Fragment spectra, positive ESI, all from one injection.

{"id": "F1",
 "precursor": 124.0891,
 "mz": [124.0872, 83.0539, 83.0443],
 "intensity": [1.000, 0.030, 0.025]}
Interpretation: Tentative composition C6H10N3+. Elutes at 506 s.

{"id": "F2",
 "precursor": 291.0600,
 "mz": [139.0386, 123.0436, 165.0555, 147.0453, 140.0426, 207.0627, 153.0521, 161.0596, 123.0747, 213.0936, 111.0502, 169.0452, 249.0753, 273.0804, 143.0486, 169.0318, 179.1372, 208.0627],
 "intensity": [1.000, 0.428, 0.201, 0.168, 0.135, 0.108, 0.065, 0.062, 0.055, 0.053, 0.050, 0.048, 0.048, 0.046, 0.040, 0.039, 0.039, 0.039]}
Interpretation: Small ions: 139.0386 C7H7O3+. Elutes at 100 s.

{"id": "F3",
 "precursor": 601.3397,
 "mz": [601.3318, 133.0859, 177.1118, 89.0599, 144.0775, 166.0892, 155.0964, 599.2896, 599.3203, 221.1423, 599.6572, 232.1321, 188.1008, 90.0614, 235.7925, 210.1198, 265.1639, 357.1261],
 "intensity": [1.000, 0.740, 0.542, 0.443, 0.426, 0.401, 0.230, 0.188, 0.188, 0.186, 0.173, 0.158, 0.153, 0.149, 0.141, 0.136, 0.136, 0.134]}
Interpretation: Small ions: 133.0859 C6H13O3+, 89.0599 C4H9O2+. Elutes at 227 s.

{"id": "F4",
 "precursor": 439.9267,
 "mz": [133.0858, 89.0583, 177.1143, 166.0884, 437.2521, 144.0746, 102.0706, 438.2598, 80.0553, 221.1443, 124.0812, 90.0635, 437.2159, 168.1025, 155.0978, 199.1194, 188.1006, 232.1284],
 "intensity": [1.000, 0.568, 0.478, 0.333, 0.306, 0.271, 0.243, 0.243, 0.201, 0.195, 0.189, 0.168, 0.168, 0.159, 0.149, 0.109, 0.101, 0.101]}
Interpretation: Small ions: 168.1025 C9H14NO2+, 133.0858 C6H13O3+. Elutes at 213 s.

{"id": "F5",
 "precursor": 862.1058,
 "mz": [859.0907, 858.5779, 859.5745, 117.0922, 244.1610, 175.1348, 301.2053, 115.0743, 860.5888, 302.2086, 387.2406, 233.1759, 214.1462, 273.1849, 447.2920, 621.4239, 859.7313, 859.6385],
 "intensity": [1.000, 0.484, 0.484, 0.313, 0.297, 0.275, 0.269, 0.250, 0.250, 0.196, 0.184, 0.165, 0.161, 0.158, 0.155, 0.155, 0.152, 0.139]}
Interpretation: Not annotated. Elutes at 531 s.
